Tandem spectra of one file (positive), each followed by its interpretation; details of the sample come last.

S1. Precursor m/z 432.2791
89.060, 100 (C4H9O2+ from *CCOCCO)
133.086, 57 (C6H13O3+ from *CCOCCOCCO)
177.113, 5 (C8H17O4+ from *CCOCCOCCOCCO)
404.851, 14
415.254, 10 (C18H39O10+ (NH3 lost))
Call: [M+NH4]+ of C18H38O10, probably Nonaethylene glycol, OCCOCCOCCOCCOCCOCCOCCOCCOCCO. RT 339 s.
Structure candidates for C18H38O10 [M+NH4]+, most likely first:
- Nonaethylene glycol, OCCOCCOCCOCCOCCOCCOCCOCCOCCO: 0.86
- not listed: 0.14

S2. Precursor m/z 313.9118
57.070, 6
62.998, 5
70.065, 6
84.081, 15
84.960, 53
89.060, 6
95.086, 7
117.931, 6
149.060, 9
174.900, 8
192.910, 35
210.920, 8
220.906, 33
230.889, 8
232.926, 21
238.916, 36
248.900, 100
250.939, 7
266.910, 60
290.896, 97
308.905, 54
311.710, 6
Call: Reads as inorganic or metal-containing ion. RT 328 s.

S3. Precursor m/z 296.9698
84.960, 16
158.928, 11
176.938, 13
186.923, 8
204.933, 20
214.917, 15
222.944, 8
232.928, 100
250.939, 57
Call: Reads as inorganic or metal-containing ion. RT 335 s.

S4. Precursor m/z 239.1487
84.960, 23
89.060, 100 (C4H9O2+ from *CCOCCO)
133.086, 37 (C6H13O3+ from *CCOCCOCCO)
198.001, 6
216.012, 6
216.951, 12
234.961, 18
239.148, 6 (precursor)
Call: [M+H]+ of C10H22O6, probably pentaethylene glycol, OCCOCCOCCOCCOCCO. RT 334 s.
Structure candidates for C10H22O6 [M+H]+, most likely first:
- pentaethylene glycol, OCCOCCOCCOCCOCCO: 0.87
- not listed: 0.13

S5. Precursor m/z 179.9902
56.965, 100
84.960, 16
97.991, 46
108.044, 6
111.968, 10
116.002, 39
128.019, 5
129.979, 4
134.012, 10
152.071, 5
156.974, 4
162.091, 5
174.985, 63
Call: Reads as calcium adduct ion (CaC5H6N3S+). RT 339 s.

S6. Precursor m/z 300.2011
84.960, 6
89.060, 100 (C4H9O2+ from *CCOCCO)
120.081, 8
133.086, 55 (C6H13O3+ from *CCOCCOCCO)
158.928, 6
176.938, 6
177.112, 17
202.954, 6
204.933, 21
222.944, 8
230.930, 5
232.928, 5
236.921, 23
248.940, 11
254.931, 13
276.955, 13
283.175, 38 (C12H27O7+ (NH3 lost))
294.964, 6
Call: [M+NH4]+ of C12H26O7, probably Hexaethylene glycol, OCCOCCOCCOCCOCCOCCO. RT 333 s.
Structure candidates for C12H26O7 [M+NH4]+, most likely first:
- Hexaethylene glycol, OCCOCCOCCOCCOCCOCCO: 0.81
- not listed: 0.19

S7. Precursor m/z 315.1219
84.960, 6
105.034, 20 (C7H5O+)
149.060, 100 (C9H9O2+)
232.928, 26
250.938, 10
Call: Best ion formula, uncertain: C18H19O5+. This ion alone may not settle the call. RT 327 s.

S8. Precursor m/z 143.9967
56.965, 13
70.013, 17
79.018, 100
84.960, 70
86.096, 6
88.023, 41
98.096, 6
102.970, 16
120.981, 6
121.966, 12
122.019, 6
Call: Fragments with one fitting formula: 79.018 C5H3O+. No formula scored well. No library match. RT 327 s.

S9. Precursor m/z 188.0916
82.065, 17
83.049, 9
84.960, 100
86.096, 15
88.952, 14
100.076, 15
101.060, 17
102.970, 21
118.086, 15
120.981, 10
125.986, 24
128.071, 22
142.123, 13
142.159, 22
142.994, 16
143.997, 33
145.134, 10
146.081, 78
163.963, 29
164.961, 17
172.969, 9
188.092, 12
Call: Best ion formula, uncertain: C8H14NO4+. Much of the strong signal is not assigned to this ion. RT 339 s.

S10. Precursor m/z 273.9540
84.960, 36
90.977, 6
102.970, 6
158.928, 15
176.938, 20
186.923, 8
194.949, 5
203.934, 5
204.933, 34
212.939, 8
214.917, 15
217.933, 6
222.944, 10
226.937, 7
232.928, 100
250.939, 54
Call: Reads as inorganic or metal-containing ion. RT 325 s.

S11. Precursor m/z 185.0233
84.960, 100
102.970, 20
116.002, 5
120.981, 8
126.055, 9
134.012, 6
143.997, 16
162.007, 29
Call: Reads as calcium adduct ion (CaC5H9N2O3+). RT 336 s.

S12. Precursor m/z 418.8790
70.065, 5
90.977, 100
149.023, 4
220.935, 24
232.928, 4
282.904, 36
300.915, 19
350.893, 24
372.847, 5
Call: Reads as inorganic or metal-containing ion. RT 343 s.

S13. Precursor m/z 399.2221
51.913, 5
55.055, 8 (C4H7+)
56.896, 7
57.070, 31 (C4H9+)
59.936, 5
65.030, 5
71.086, 35 (C5H11+)
73.029, 76 (C3H5O2+)
85.101, 14 (C6H13+)
89.060, 100 (C4H9O2+)
101.060, 11 (C5H9O2+)
111.044, 11 (C6H7O2+)
129.055, 37 (C6H9O3+)
133.086, 42 (C6H13O3+)
149.061, 7
199.073, 13
312.878, 7
330.855, 8
353.130, 7
Call: Best ion formula, uncertain: C17H35O10+. RT 333 s.
Structure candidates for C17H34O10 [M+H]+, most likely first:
- O=C(O)CCOCCOCCOCCOCCOCCOCCOCCO: 0.36
- not listed: 0.64

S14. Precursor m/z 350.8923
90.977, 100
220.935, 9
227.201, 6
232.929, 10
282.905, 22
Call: Reads as inorganic or metal-containing ion. RT 337 s.

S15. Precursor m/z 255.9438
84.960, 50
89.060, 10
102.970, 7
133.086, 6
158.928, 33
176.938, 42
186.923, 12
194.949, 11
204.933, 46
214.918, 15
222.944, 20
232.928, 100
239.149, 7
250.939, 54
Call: Reads as inorganic or metal-containing ion. RT 330 s.

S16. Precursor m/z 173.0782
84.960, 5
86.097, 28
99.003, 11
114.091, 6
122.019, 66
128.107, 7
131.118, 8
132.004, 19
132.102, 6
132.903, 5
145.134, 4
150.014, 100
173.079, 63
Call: No formula scored well. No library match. RT 335 s.

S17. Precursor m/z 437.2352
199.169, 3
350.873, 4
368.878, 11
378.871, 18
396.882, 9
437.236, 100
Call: Composition C18H38NaO10+; not identified further. This ion alone may not settle the call. RT 343 s.

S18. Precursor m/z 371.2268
73.029, 6 (C3H5O2+)
87.044, 5 (C4H7O2+)
89.060, 100 (C4H9O2+ from *CCOCCO)
133.086, 52 (C6H13O3+ from *CCOCCOCCO)
177.112, 9 (C8H17O4+ from *CCOCCOCCOCCO)
268.264, 14
Call: [M+H]+ of C16H34O9, probably Octaethylene glycol, OCCOCCOCCOCCOCCOCCOCCOCCO. Class: Organooxygen compounds. RT 338 s.
Structure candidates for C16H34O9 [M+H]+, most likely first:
- Octaethylene glycol, OCCOCCOCCOCCOCCOCCOCCOCCO: 0.90
- not listed: 0.10

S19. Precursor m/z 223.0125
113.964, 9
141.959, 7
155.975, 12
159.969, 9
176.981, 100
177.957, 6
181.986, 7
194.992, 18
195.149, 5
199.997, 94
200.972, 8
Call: Reads as metal adduct ion. RT 342 s.

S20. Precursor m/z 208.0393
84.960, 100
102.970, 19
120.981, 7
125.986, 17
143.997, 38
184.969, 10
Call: Reads as calcium adduct ion (CaC7H10N3O2+). RT 338 s.

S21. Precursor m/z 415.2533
73.029, 12 (C3H5O2+)
87.044, 4 (C4H7O2+)
89.060, 100 (C4H9O2+)
119.085, 8 (C9H11+)
133.086, 51 (C6H13O3+)
175.148, 4 (C13H19+)
177.112, 10 (C8H17O4+)
350.863, 4
368.876, 18
374.849, 5
Call: [M+H]+ of C18H38O10; best candidate, uncertain: Nonaethylene glycol, OCCOCCOCCOCCOCCOCCOCCOCCOCCO. RT 333 s.
Structure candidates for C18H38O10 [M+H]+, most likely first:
- Nonaethylene glycol, OCCOCCOCCOCCOCCOCCOCCOCCOCCO: 0.60
- not listed: 0.40

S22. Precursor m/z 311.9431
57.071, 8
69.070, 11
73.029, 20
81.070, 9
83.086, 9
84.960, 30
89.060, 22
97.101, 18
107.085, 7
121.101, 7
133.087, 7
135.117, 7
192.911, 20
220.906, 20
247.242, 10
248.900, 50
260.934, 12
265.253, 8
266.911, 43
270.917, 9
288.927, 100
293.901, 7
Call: Reads as inorganic or metal-containing ion. RT 342 s.

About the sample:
Mass spectrometer: Q Exactive
Study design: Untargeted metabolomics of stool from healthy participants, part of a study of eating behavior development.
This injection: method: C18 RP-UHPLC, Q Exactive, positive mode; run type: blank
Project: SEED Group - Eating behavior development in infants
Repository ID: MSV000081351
